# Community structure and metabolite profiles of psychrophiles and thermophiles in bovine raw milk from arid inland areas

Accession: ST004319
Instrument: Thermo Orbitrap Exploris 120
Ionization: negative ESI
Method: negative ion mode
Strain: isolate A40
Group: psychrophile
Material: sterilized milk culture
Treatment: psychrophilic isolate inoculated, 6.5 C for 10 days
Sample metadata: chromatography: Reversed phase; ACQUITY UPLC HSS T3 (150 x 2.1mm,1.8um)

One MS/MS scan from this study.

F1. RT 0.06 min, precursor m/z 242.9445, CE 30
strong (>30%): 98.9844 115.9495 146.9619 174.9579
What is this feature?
Reads as inorganic or metal-containing ion. Estimated probability 0.65. The spectrum may be mixed.
